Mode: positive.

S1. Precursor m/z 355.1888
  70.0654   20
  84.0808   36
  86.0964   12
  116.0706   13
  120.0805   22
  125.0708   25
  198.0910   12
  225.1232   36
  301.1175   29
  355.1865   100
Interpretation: By mass alone: 120.0805 C8H10N+, 116.0706 C5H10NO2+, 86.0964 C5H12N+, 84.0808 C5H10N+, 70.0654 C4H8N+. Often a marker: 120.0805 (phenylalanine immonium), 86.0964 (leucine or isoleucine immonium), 84.0808 (lysine or pipecolate immonium); isomers are possible. No formula scored well. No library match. It comes off at 0.9 min.

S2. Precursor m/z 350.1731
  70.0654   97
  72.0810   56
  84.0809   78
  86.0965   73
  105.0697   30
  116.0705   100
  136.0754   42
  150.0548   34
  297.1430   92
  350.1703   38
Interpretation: Tentative composition C14H28N3O5S+. The call may need more than this one scan. It comes off at 0.9 min.
Structure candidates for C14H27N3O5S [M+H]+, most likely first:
Thr-Val-Met, CSCCC(NC(=O)C(NC(=O)C(N)C(C)O)C(C)C)C(=O)O, p=27%
something else, p=73%

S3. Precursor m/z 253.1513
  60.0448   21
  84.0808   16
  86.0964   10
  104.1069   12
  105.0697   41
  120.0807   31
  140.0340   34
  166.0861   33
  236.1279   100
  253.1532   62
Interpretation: Peaks explained: 166.0861 C9H12NO2+, 120.0807 C8H10N+, 105.0697 C8H9+, 60.0448 C2H6NO+. Likely formula C11H22N2O3 ([M+Na]+, ion C11H22N2NaO3+). Class: Carboxylic acids and derivatives. It comes off at 1.0 min.

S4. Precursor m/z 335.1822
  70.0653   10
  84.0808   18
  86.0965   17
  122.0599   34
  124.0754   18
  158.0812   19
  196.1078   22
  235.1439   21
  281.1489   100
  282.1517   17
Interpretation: Assigned ions: 281.1489 C14H21N2O4+, 235.1439 C13H19N2O2+, 158.0812 C7H12NO3+, 122.0599 C7H8NO+. Likely formula C14H26N2O7 ([M+H]+, ion C14H27N2O7+). It comes off at 0.8 min.

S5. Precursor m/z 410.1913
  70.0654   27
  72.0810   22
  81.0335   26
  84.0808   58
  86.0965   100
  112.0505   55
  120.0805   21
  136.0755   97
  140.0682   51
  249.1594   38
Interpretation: Fragment formulas: 136.0755 C8H10NO+, 112.0505 C4H6N3O+, 86.0965 C5H12N+, 84.0808 C5H10N+. Likely formula C19H27N3O7 ([M+H]+, ion C19H28N3O7+). It comes off at 1.0 min.
Structure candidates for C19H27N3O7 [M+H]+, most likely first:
Tyr-Leu-Asp, CC(C)CC(NC(=O)C(N)Cc1ccc(O)cc1)C(=O)NC(CC(=O)O)C(=O)O, p=22%
Tyr-Asp-Leu, CC(C)CC(NC(=O)C(CC(=O)O)NC(=O)C(N)Cc1ccc(O)cc1)C(=O)O, p=9%
Leu-Tyr-Asp, CC(C)CC(N)C(=O)NC(Cc1ccc(O)cc1)C(=O)NC(CC(=O)O)C(=O)O, p=8%
Tyr-Ile-Asp, CCC(C)C(NC(=O)C(N)Cc1ccc(O)cc1)C(=O)NC(CC(=O)O)C(=O)O, p=8%
Ile-Tyr-Asp, CCC(C)C(N)C(=O)NC(Cc1ccc(O)cc1)C(=O)NC(CC(=O)O)C(=O)O, p=5%
something else, p=48%

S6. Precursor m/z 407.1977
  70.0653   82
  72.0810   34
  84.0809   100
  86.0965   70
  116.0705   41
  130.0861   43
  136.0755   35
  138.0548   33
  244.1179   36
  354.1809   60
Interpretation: By mass alone: 116.0705 C5H10NO2+, 86.0965 C5H12N+, 84.0809 C5H10N+, 72.0810 C4H10N+, 70.0653 C4H8N+. Often a marker: 86.0965 (leucine or isoleucine immonium), 84.0809 (lysine or pipecolate immonium), 70.0653 (proline immonium); isomers are possible. Tentative formulas, best first: C24H27N2O4+ (92% of fragment height). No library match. It comes off at 0.9 min.

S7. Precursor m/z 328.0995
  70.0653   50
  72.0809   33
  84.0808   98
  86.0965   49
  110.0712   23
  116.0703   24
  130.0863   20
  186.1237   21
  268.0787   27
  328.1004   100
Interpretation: Precursor loses C2H4O2 to 268.0787. Peaks explained: 268.0787 C10H15NNaO6+, 116.0703 C5H10NO2+, 86.0965 C5H12N+, 84.0808 C5H10N+, 72.0809 C4H10N+, 70.0653 C4H8N+. Likely formula C12H19NO8 ([M+Na]+, ion C12H19NNaO8+). It comes off at 0.9 min.

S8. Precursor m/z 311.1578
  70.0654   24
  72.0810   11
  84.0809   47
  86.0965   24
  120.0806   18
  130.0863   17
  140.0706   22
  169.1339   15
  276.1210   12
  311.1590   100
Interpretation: Precursor loses H2O + NH3 to 276.1210. Assigned ions: 169.1339 C9H17N2O+, 140.0706 C7H10NO2+, 120.0806 C8H10N+, 86.0965 C5H12N+, 84.0809 C5H10N+, 70.0654 C4H8N+. Likely formula C15H22N2O5 ([M+H]+, ion C15H23N2O5+). It comes off at 1.0 min.

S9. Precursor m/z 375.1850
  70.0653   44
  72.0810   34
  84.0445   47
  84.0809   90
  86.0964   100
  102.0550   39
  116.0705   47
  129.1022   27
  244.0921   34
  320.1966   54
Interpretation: Fragment formulas: 116.0705 C5H10NO2+, 102.0550 C4H8NO2+, 86.0964 C5H12N+, 84.0809 C5H10N+, 84.0445 C4H6NO+, 70.0653 C4H8N+. Likely formula C15H26N4O7 ([M+H]+, ion C15H27N4O7+). It comes off at 0.9 min.

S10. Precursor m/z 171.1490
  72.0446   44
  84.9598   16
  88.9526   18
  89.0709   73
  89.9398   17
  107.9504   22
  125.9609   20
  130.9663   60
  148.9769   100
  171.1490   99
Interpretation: Main product ions: 89.0709 C3H9N2O+, 72.0446 C3H6NO+. Tentative composition C9H19N2O+. Much of the strong signal is not assigned to this ion. It comes off at 0.9 min.

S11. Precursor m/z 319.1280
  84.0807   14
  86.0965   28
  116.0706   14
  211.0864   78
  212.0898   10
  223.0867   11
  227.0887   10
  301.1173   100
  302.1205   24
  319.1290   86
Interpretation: Precursor loses H2O to 301.1173. Fragment formulas: 301.1173 C16H17N2O4+, 211.0864 C13H11N2O+, 86.0965 C5H12N+, 84.0807 C5H10N+. Likely formula C16H18N2O5 ([M+H]+, ion C16H19N2O5+). It comes off at 0.8 min.
Structure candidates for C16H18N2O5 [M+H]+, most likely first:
1-(9H-pyrido[3,4-b]indol-1-yl)pentane-1,2,3,4,5-pentol, OCC(O)C(O)C(O)C(O)c1nccc2c1[nH]c1ccccc12 (in silico), p=11%
OCc1cc2c([nH]c3ccccc32)c(C(O)C(O)C(O)CO)n1, p=6%
1-(1H-perimidin-2-yl)pentane-1,2,3,4,5-pentol, OCC(O)C(O)C(O)C(O)C1=Nc2cccc3cccc(c23)N1, p=4%
something else, p=79%

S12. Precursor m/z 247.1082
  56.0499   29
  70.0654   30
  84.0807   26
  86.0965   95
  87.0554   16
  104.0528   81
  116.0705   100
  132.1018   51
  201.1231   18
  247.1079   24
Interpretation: Tentative composition C13H15N2O3+. This scan alone may not settle the call. It comes off at 0.8 min.

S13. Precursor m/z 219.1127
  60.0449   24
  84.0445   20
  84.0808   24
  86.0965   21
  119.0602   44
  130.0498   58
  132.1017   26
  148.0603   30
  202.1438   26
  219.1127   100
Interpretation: Tentative composition C12H15N2O2+. Possibly formed in the source. It comes off at 0.8 min.

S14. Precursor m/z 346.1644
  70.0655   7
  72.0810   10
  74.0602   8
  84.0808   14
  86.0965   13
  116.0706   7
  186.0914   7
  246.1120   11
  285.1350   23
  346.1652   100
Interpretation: By mass alone: 116.0706 C5H10NO2+, 86.0965 C5H12N+, 84.0808 C5H10N+, 74.0602 C3H8NO+, 72.0810 C4H10N+. Often a marker: 86.0965 (leucine or isoleucine immonium), 84.0808 (lysine or pipecolate immonium); isomers are possible. No formula scored well. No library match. It comes off at 0.9 min.

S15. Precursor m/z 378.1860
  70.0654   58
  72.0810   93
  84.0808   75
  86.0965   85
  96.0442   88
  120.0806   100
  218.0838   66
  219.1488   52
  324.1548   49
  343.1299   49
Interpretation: Precursor loses 3 H2O to 324.1548. By mass alone: 120.0806 C8H10N+, 86.0965 C5H12N+, 84.0808 C5H10N+, 72.0810 C4H10N+, 70.0654 C4H8N+. Often a marker: 120.0806 (phenylalanine immonium), 86.0965 (leucine or isoleucine immonium), 84.0808 (lysine or pipecolate immonium); isomers are possible. Tentative formulas, best first: C15H28N3O8+ (72% of fragment height). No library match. It comes off at 1.0 min.

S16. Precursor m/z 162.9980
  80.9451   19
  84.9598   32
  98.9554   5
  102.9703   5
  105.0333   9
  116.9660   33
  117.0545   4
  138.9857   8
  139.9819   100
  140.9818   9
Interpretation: Likely inorganic or metal-containing ion. This scan alone may not settle the call. It comes off at 0.9 min.

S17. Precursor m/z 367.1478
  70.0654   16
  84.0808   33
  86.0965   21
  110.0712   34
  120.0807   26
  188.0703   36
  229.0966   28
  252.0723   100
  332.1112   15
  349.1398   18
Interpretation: Precursor loses H2O + NH3 to 332.1112. Likely formula C17H22N2O7 ([M+H]+, ion C17H23N2O7+). This scan alone may not settle the call. It comes off at 0.9 min.
Structure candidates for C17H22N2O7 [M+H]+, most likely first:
1-beta-D-Glucopyranosyl-L-tryptophan, NC(Cc1cn(C2OC(CO)C(O)C(O)C2O)c2ccccc12)C(=O)O, p=27%
Tryptophan 2-C-mannoside, NC(Cc1c(C2OC(CO)C(O)C(O)C2O)[nH]c2ccccc12)C(=O)O, p=4%
something else, p=69%

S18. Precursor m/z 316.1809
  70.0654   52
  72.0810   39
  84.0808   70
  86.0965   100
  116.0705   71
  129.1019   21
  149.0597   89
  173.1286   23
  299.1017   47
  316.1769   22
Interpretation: By mass alone: 116.0705 C5H10NO2+, 86.0965 C5H12N+, 84.0808 C5H10N+, 72.0810 C4H10N+, 70.0654 C4H8N+. Often a marker: 86.0965 (leucine or isoleucine immonium), 84.0808 (lysine or pipecolate immonium), 70.0654 (proline immonium); isomers are possible. No formula scored well. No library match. It comes off at 1.0 min.

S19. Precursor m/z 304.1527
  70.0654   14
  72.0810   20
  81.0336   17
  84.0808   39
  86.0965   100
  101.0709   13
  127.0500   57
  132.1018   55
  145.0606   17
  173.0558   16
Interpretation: By mass alone: 127.0500 C5H7N2O2+, 86.0965 C5H12N+, 84.0808 C5H10N+, 72.0810 C4H10N+, 70.0654 C4H8N+. Often a marker: 86.0965 (leucine or isoleucine immonium), 84.0808 (lysine or pipecolate immonium); isomers are possible. No formula scored well. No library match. It comes off at 0.7 min.

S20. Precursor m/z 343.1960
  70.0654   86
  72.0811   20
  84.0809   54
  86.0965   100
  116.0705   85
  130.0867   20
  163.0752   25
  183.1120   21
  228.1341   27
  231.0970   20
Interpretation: Peaks explained: 116.0705 C5H10NO2+, 86.0965 C5H12N+, 70.0654 C4H8N+. Tentatively Leu-Asn-Pro, CC(C)CC(N)C(=O)NC(CC(N)=O)C(=O)N1CCCC1C(=O)O or a related isomer (C15H26N4O5, [M+H]+). It comes off at 0.8 min.
Structure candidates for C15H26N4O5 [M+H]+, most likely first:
Leu-Asn-Pro, CC(C)CC(N)C(=O)NC(CC(N)=O)C(=O)N1CCCC1C(=O)O, p=12%
Ile-Asn-Pro, CCC(C)C(N)C(=O)NC(CC(N)=O)C(=O)N1CCCC1C(=O)O, p=6%
something else, p=82%

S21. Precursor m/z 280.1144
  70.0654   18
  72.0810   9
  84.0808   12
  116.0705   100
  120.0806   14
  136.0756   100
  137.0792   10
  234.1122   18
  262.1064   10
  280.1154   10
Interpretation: By mass alone: 120.0806 C8H10N+, 116.0705 C5H10NO2+, 84.0808 C5H10N+, 72.0810 C4H10N+, 70.0654 C4H8N+. Often a marker: 70.0654 (proline immonium); isomers are possible. Tentative formulas, best first: C9H18N3O7+ (80% of fragment height). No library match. It comes off at 0.8 min.

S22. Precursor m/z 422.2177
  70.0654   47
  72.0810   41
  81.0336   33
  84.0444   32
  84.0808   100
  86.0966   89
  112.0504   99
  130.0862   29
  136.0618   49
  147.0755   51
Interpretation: By mass alone: 147.0755 C5H11N2O3+, 86.0966 C5H12N+, 84.0808 C5H10N+, 72.0810 C4H10N+, 70.0654 C4H8N+. Often a marker: 86.0966 (leucine or isoleucine immonium), 84.0808 (lysine or pipecolate immonium), 70.0654 (proline immonium); isomers are possible. Tentative formulas, best first: C23H28N5O3+ (92% of fragment height). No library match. It comes off at 0.8 min.

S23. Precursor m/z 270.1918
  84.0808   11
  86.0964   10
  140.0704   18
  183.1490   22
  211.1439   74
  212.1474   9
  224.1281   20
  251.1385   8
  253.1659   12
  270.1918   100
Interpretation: Precursor loses NH3 to 253.1659. Assigned ions: 253.1659 C12H21N4O2+, 211.1439 C11H19N2O2+, 183.1490 C10H19N2O+, 140.0704 C7H10NO2+, 86.0964 C5H12N+, 84.0808 C5H10N+. Likely formula C12H23N5O2 ([M+H]+, ion C12H24N5O2+). Class: Carboxylic acids and derivatives. It comes off at 1.0 min.
Structure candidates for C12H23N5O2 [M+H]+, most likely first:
cyclo(L-Leu-Arg), CC(C)CC1NC(=O)C(CCCNC(=N)N)NC1=O, p=45%
CCC(C)C1NC(=O)C(CCCNC(=N)N)NC1=O (in silico), p=4%
something else, p=51%

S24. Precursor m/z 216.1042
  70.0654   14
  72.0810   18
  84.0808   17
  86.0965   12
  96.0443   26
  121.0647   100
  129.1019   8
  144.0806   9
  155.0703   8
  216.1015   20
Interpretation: Tentative formulas, best first: C10H18NO2S+ (67% of fragment height). Under C10H18NO2S+: fragments: 121.0647 C8H9O+, 96.0443 C5H6NO+, 84.0808 C5H10N+, 72.0810 C4H10N+. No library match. It comes off at 0.9 min.

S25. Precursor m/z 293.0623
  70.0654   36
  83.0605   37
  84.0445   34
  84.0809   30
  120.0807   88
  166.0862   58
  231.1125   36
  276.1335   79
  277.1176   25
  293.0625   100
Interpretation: By mass alone: 84.0809 C5H10N+, 84.0445 C4H6NO+, 83.0605 C4H7N2+, 70.0654 C4H8N+. Often a marker: 84.0809 (lysine or pipecolate immonium), 84.0445 (glutamate or glutamine fragment), 70.0654 (proline immonium); isomers are possible. No formula scored well. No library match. It comes off at 0.9 min.

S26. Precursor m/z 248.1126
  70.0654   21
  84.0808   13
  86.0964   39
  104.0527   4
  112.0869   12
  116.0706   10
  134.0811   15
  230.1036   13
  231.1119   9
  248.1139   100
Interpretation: Tentative composition C11H14N5O2+. This scan alone may not settle the call. It comes off at 0.9 min.

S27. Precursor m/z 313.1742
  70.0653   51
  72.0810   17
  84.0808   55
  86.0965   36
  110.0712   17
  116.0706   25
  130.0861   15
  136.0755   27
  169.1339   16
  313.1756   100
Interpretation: Peaks explained: 136.0755 C8H10NO+, 86.0965 C5H12N+, 84.0808 C5H10N+, 70.0653 C4H8N+. Tentative composition C15H25N2O5+. It comes off at 0.9 min.

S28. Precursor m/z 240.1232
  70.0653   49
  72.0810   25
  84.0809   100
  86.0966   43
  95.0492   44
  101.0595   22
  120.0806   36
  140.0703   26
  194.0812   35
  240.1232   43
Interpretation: Precursor loses C2H6O to 194.0812. Tentative composition C12H18NO4+. Another ion of the same compound would help confirm this. It comes off at 0.8 min.

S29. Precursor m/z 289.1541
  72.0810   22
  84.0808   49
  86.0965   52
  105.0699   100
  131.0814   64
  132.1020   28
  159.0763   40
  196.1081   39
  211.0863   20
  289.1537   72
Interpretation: Fragments: 131.0814 C5H11N2O2+, 105.0699 C8H9+, 86.0965 C5H12N+, 84.0808 C5H10N+. Likely formula C16H20N2O3 ([M+H]+, ion C16H21N2O3+). It comes off at 0.9 min.

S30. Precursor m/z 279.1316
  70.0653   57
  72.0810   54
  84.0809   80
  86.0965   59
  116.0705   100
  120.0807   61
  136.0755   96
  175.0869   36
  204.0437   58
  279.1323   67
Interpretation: Fragment formulas: 136.0755 C8H10NO+, 120.0807 C8H10N+, 116.0705 C5H10NO2+, 84.0809 C5H10N+. Tentative composition C14H19N2O4+. It comes off at 0.8 min.

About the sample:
Species: Mus musculus
Mass spectrometer: Q Exactive
This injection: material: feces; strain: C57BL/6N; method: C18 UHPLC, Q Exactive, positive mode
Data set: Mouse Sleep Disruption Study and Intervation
